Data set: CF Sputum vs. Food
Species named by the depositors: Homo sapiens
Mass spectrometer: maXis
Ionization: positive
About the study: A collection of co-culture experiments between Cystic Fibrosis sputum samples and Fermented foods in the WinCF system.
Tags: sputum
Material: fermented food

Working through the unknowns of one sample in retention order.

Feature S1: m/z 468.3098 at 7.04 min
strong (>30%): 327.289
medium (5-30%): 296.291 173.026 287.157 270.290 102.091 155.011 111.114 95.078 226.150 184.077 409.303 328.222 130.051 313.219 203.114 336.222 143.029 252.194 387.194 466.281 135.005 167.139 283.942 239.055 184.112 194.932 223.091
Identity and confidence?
Tentative composition C22H47NO7P+.

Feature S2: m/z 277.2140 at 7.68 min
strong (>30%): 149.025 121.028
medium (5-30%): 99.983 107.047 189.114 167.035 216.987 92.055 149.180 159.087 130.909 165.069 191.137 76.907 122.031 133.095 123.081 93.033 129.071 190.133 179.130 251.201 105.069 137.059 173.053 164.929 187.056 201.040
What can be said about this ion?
Low-mass fragments fit 105.069 C8H9+. No formula scored well. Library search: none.

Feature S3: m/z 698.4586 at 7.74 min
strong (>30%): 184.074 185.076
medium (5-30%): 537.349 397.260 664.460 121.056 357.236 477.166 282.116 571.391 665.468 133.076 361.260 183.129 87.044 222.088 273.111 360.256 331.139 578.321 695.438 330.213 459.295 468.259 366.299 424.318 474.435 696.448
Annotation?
Low-mass fragments fit 133.076 C8H9N2+, 87.044 C4H7O2+. No formula scored well. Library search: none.

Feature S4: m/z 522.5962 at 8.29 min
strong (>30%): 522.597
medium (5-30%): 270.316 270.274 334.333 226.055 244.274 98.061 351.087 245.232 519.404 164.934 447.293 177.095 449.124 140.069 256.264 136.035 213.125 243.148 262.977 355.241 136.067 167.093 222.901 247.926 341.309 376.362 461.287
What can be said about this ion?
Tentative composition C36H76N+. Some main peaks are unassigned, so the spectrum may be mixed.

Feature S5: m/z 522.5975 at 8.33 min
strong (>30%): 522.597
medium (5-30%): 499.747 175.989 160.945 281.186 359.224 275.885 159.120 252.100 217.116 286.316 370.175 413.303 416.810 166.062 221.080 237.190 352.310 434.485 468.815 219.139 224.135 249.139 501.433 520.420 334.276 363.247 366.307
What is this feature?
Tentative composition C36H76N+. Some main peaks are unassigned, so the spectrum may be mixed.

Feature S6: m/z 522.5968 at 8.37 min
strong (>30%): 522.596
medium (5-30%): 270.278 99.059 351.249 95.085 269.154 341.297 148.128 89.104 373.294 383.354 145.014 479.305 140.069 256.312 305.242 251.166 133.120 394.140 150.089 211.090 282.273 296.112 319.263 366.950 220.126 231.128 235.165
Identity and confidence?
Tentative composition C36H76N+. Some main peaks are unassigned, so the spectrum may be mixed.

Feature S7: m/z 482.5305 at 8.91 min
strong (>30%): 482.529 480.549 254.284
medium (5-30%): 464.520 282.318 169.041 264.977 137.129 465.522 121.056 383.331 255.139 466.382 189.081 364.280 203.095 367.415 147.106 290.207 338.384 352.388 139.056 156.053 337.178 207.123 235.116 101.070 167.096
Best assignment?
Neutral losses: H2O to 464.520. No formula scored well. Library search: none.

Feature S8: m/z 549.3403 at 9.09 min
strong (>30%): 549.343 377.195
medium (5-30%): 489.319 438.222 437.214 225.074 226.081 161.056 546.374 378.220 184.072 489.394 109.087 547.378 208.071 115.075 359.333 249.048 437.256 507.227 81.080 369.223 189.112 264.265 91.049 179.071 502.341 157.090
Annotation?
Neutral losses: C2H4O2 to 489.319. No formula scored well. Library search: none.

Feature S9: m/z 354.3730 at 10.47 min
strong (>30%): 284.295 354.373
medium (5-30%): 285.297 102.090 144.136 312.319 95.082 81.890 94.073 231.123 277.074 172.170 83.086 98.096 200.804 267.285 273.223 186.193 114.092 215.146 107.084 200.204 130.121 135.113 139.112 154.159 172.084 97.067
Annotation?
Likely formula C23H47NO ([M+H]+, ion C23H48NO+). Likely class: Fatty Acyls. Estimated probability 0.82.
Structure candidates for C23H47NO [M+H]+, most likely first: amylamine-C18:0, CCCCCCCCCCCCCCCCCC(=O)NCCCCC (0.05); N-(3-methylbutyl)octadecanamide, CCCCCCCCCCCCCCCCCC(=O)NCCC(C)C (0.05); not listed (0.90)
Assigned peaks: 83.086 C6H11+; 98.096 C6H12N+; 114.092 C6H12NO+; 139.112 C9H15O+; 154.159 C10H20N+; 172.170 C10H22NO+; 284.295 C18H38NO+ (C5H10 lost); 354.373 precursor

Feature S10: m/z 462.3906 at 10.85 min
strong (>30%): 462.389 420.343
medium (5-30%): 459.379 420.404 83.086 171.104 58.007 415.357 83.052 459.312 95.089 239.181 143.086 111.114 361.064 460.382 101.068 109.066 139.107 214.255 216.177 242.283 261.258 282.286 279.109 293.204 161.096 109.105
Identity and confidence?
Neutral losses: C3H6 to 420.343. Low-mass fragments fit 143.086 C11H11+, 109.066 C7H9O+, 83.086 C6H11+. No formula scored well. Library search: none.

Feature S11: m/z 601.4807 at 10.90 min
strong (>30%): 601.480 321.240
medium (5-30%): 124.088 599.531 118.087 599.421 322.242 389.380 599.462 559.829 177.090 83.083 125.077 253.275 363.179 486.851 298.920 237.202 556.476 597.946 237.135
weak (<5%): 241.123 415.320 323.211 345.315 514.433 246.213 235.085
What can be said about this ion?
Tentative composition C36H66NaO5+. Estimated probability 0.58.
Assigned peaks: 177.090 C9H14NaO2+; 321.240 C18H34NaO3+; 345.315 C24H41O+; 389.380 C27H49O+; 415.320 C25H44NaO3+; 601.480 precursor

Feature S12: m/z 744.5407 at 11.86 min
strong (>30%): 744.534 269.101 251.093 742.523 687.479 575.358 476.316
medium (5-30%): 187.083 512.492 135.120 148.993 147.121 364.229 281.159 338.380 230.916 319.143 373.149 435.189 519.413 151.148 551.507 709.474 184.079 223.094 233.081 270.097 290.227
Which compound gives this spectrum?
Low-mass fragments fit 151.148 C11H19+. No formula scored well. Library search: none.

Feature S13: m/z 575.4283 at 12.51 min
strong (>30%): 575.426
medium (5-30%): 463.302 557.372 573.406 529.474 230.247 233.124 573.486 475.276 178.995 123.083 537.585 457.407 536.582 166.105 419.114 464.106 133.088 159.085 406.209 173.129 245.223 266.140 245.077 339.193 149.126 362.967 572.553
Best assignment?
Tentative composition C33H60NaO6+. This ion alone may not settle the call.
